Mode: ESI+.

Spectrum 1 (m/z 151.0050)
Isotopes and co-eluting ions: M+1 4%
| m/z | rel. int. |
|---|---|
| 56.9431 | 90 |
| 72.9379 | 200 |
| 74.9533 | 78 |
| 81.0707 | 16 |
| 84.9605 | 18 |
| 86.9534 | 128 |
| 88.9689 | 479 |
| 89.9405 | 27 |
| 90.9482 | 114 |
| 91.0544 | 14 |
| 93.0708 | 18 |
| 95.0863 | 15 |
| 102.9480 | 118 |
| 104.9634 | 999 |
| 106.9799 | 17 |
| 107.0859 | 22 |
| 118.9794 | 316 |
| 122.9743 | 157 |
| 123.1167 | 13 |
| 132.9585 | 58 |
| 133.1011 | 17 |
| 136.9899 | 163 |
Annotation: Likely inorganic or metal-containing ion. Retention time: 10.5 min. CE 30.

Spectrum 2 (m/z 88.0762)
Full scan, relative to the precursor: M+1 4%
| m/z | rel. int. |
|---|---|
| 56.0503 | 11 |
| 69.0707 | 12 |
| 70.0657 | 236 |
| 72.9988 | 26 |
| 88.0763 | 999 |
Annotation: Composition C4H10NO+; not identified further. Retention time: 10.5 min. CE 30.
Assigned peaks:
  56.0503 C3H6N+
  70.0657 C4H8N+
  88.0763 C4H10NO+ (precursor)
Possible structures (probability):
  28% Diethanolamine, OCCNCCO as [M+H-H2O]+
  5% 1,2-dimethylaziridin-2-ol, CN1CC1(C)O as [M+H]+
  4% 2-(1-Aziridinyl)ethanol, OCCN1CC1 as [M+H]+
  63% none of these

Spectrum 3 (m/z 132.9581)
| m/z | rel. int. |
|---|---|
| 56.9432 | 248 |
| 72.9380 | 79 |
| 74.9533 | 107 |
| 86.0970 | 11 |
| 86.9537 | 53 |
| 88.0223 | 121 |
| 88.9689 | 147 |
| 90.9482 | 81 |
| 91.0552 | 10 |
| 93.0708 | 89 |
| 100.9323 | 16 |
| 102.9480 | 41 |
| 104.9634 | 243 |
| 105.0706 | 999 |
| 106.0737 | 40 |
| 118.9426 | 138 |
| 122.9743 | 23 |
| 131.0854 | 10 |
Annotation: No formula scored well. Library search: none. The spectrum may be mixed. Retention time: 10.5 min. CE 30.

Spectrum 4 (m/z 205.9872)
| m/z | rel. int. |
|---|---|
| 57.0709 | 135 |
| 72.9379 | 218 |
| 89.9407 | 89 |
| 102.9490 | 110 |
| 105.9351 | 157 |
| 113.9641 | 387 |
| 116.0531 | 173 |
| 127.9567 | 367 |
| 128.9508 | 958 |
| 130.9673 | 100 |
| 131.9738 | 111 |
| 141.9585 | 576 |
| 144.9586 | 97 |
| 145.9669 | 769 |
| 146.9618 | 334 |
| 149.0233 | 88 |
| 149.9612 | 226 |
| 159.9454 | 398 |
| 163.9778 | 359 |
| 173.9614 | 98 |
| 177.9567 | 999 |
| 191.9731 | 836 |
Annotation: Likely inorganic or metal-containing ion. Retention time: 10.5 min. CE 30.

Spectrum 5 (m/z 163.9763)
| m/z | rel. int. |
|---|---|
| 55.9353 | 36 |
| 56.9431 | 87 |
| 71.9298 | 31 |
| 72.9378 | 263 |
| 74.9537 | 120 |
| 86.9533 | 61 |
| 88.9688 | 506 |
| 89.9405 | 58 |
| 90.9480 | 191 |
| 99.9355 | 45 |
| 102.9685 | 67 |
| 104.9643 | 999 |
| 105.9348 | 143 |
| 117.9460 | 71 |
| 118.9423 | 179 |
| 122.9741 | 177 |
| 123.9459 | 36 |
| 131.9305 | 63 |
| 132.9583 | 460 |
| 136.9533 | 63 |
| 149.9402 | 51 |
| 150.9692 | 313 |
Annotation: Likely inorganic or metal-containing ion. Retention time: 10.5 min. CE 30.

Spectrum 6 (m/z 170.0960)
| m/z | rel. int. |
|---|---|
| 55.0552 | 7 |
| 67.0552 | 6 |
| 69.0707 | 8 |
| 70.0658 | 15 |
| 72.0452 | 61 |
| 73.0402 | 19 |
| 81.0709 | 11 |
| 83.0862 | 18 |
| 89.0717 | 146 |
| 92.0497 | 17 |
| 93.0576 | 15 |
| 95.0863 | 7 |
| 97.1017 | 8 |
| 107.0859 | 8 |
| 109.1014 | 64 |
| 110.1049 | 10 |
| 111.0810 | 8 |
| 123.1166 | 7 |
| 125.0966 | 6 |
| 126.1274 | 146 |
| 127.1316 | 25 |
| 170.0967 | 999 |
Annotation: Best ion formula, uncertain: C12H12N+. Retention time: 10.5 min. CE 30.

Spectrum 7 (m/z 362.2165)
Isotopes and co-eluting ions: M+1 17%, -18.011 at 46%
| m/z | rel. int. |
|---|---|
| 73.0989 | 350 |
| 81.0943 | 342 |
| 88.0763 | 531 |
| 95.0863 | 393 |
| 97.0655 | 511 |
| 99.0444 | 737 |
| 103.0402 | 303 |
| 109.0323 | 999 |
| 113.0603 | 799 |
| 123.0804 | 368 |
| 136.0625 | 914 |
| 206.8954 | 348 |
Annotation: Best ion formula, uncertain: C17H32NO7+. This scan alone may not settle the call. Retention time: 10.5 min. CE 30.
Assigned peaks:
  88.0763 C4H10NO+
  95.0863 C7H11+
  97.0655 C6H9O+
  99.0444 C5H7O2+
  103.0402 C4H7O3+
  113.0603 C6H9O2+
  123.0804 C8H11O+
Possible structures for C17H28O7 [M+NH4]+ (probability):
  14% Monic acid A, CC(=CC(=O)O)CC1OCC(CC2OC2C(C)C(C)O)C(O)C1O
  3% [6-oxo-6-(2-prop-2-enoyloxyethoxy)hexyl] 6-hydroxyhexanoate, C=CC(=O)OCCOC(=O)CCCCCOC(=O)CCCCCO
  83% none of these

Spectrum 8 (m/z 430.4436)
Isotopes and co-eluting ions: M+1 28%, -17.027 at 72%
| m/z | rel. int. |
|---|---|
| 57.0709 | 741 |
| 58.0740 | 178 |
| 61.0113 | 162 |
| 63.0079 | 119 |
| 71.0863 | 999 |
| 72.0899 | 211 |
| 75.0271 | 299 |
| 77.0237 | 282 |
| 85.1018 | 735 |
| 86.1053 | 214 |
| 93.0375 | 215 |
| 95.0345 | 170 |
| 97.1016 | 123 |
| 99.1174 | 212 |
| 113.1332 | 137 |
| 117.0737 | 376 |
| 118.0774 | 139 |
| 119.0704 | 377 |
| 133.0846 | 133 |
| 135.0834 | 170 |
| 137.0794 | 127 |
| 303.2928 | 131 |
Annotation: Small ions: 119.0704 C5H11O3+, 113.1332 C8H17+, 99.1174 C7H15+, 97.1016 C7H13+, 85.1018 C6H13+, 77.0237 C2H5O3+, 71.0863 C5H11+. No formula scored well. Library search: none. Retention time: 10.5 min. CE 30.

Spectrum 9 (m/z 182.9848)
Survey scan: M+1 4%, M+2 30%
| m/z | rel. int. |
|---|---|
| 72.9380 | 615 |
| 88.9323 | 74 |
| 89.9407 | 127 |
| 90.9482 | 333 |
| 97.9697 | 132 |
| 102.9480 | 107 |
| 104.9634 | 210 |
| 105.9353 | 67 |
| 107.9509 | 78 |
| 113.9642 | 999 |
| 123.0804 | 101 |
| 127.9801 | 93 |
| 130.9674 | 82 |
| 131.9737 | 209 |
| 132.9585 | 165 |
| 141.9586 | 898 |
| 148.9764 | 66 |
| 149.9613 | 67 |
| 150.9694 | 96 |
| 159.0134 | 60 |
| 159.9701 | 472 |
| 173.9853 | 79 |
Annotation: Likely inorganic or metal-containing ion. Retention time: 10.5 min. CE 30.

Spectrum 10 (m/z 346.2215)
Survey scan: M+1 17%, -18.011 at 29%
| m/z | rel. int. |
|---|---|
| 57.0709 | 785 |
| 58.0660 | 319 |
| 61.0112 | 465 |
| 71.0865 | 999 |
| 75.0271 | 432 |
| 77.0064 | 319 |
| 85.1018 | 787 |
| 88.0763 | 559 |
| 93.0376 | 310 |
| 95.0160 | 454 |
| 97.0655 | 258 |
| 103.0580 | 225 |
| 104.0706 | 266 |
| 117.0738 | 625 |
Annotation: Best ion formula, uncertain: C17H32NO6+. This scan alone may not settle the call. Retention time: 10.5 min. CE 30.
Assigned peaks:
  57.0709 C4H9+
  58.0660 C3H8N+
  71.0865 C5H11+
  85.1018 C6H13+
  88.0763 C4H10NO+
  97.0655 C6H9O+
  104.0706 C4H10NO2+

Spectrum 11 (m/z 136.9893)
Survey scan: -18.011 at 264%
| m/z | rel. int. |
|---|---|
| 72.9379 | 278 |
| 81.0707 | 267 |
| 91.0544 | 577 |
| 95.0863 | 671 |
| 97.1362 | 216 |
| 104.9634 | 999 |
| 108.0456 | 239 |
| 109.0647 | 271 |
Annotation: Likely iron adduct ion: FeC2H9O3+. Retention time: 10.5 min. CE 30.

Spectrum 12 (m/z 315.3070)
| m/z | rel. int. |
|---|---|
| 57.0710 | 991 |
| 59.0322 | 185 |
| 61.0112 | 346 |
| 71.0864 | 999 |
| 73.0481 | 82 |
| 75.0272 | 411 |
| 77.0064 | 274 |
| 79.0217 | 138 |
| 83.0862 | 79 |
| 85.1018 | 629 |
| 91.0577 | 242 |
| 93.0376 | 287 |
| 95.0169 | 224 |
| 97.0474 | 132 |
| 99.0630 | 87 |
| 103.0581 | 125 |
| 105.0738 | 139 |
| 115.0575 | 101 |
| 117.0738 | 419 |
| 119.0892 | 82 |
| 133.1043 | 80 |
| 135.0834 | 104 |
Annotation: Small ions: 85.1018 C6H13+, 83.0862 C6H11+, 71.0864 C5H11+. No formula scored well. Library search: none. Retention time: 10.5 min. CE 30.

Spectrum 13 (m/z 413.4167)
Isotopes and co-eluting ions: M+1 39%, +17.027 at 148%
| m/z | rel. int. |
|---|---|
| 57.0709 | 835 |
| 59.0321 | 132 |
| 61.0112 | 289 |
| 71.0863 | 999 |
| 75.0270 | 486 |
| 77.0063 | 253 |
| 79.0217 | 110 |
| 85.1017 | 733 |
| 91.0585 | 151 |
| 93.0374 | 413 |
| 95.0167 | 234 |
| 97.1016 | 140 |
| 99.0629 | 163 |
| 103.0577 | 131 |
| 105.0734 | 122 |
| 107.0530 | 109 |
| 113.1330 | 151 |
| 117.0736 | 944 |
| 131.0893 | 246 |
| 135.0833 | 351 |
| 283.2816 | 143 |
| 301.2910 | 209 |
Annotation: Small ions: 113.1330 C8H17+, 97.1016 C7H13+, 85.1017 C6H13+, 71.0863 C5H11+. No formula scored well. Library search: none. Retention time: 10.5 min. CE 30.

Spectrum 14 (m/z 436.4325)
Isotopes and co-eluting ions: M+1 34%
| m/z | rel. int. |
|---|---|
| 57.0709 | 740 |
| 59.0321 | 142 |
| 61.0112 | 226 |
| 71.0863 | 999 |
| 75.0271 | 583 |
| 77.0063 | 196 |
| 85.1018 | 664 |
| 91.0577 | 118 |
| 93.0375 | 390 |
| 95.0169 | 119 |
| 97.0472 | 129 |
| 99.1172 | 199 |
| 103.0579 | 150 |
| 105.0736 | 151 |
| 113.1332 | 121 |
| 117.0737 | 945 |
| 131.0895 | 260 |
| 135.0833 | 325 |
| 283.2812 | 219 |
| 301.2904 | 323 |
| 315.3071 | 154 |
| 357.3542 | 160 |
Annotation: Small ions: 113.1332 C8H17+, 99.1172 C7H15+, 85.1018 C6H13+, 71.0863 C5H11+. No formula scored well. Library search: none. Retention time: 10.5 min. CE 30.

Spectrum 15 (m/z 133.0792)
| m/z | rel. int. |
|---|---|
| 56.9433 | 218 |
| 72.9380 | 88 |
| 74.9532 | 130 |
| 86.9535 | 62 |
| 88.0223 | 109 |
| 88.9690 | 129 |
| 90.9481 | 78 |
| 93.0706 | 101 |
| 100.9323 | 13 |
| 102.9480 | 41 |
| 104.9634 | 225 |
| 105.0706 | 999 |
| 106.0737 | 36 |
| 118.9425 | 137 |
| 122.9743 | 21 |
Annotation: Best ion formula, uncertain: C5H13N2S+. Much of the strong signal is not assigned to this ion. Retention time: 10.5 min. CE 30.

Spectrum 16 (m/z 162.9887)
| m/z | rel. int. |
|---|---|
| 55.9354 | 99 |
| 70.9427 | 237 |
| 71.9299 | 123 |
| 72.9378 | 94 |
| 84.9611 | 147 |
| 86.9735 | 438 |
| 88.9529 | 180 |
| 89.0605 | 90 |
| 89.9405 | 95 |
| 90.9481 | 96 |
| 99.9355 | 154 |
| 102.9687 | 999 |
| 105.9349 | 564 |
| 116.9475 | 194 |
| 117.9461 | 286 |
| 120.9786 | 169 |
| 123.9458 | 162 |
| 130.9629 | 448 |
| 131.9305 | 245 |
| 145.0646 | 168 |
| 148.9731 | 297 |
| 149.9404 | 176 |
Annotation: Likely inorganic or metal-containing ion. Retention time: 10.5 min. CE 30.

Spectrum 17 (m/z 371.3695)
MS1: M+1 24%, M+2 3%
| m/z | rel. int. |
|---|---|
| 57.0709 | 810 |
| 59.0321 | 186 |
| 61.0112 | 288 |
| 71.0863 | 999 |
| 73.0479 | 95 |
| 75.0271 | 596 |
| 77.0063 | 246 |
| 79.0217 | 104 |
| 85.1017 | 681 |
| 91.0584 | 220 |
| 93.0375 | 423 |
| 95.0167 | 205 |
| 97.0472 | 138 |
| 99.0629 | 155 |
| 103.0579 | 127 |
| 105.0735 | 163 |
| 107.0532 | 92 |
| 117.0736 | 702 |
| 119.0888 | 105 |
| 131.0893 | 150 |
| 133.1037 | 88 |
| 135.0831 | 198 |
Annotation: Small ions: 85.1017 C6H13+, 71.0863 C5H11+. No formula scored well. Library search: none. Retention time: 10.5 min. CE 30.

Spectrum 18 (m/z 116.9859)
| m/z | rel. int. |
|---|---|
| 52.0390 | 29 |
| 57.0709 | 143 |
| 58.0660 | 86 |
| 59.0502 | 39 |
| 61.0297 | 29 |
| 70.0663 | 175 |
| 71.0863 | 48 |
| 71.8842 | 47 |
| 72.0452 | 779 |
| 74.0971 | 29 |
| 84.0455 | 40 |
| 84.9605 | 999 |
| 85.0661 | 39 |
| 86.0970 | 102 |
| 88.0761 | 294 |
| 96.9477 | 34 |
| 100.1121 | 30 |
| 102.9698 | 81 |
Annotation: Neutral losses: CH4O to 84.9605. No formula scored well. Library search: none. Retention time: 10.5 min. CE 30.

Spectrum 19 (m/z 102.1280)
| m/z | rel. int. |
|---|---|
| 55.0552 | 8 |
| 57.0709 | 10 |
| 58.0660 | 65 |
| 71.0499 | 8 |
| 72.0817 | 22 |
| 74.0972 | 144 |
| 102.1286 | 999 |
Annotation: Likely Triethylamine, CCN(CC)CC (C6H15N, [M+H]+). Retention time: 10.5 min. CE 30.
Assigned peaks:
  55.0552 C4H7+
  57.0709 C4H9+
  58.0660 C3H8N+
  72.0817 C4H10N+
  74.0972 C4H12N+
  102.1286 C6H16N+ (precursor)
Possible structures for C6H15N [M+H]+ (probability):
  77% Triethylamine, CCN(CC)CC
  23% none of these

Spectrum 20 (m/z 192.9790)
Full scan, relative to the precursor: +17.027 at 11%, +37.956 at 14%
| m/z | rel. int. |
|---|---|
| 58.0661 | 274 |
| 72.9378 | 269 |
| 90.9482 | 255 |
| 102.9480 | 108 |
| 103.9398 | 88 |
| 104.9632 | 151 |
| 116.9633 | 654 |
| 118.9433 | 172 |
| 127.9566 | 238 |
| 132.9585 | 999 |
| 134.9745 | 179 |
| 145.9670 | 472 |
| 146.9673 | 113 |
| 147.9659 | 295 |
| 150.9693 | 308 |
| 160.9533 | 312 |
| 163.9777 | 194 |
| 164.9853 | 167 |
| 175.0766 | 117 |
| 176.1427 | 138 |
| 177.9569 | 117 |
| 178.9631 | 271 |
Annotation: Likely inorganic or metal-containing ion. Retention time: 10.5 min. CE 30.

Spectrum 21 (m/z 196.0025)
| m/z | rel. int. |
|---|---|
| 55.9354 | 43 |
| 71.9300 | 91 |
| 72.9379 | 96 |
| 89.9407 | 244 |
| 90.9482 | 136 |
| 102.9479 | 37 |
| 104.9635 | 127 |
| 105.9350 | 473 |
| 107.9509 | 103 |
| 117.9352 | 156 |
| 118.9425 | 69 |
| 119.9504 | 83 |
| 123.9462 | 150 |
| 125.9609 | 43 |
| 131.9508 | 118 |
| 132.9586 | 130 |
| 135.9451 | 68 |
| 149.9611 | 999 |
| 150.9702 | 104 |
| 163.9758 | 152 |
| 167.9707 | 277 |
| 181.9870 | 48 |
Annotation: Likely inorganic or metal-containing ion. Retention time: 10.6 min. CE 30.

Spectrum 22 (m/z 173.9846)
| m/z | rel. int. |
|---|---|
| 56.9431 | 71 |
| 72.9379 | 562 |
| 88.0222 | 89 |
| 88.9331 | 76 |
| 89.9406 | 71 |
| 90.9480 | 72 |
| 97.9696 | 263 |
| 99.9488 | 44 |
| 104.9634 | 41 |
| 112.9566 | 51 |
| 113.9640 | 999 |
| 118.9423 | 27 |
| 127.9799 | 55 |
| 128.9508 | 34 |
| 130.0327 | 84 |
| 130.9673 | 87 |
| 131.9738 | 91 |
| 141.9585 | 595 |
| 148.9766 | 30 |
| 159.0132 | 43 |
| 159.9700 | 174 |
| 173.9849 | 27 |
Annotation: Likely inorganic or metal-containing ion. Retention time: 10.6 min. CE 30.

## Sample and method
Sample origin: Homo sapiens
Acquired on: Agilent 6545 QTOF
Sample metadata: extract: 80% methanol; genotype: KDM2B knockdown (shKDM2B); strain: MDA-MB-231; material: breast cancer cells; chromatography: Reversed phase; Agilent InfityLab Poroshell 120 SB-C18 (100 x 2.1mm, 2.7um)
Dataset: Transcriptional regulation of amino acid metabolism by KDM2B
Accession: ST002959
